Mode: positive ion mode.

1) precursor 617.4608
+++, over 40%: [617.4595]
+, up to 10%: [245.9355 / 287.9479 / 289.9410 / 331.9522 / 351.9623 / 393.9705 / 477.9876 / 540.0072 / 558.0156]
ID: Best ion formula, uncertain: C32H66NaO9+. Another ion of the same compound would help confirm this. Eluted at 7.7 min.

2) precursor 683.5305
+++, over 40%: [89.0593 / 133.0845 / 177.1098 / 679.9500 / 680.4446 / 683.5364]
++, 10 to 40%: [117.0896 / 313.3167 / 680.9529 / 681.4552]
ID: Small ions: 89.0593 C4H9O2+. Eluted at 7.6 min.

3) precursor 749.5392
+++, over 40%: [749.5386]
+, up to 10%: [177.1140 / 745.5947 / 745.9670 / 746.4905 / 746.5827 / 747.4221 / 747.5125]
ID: Best ion formula, uncertain: C38H78NaO12+. Another ion of the same compound would help confirm this. Eluted at 7.7 min.
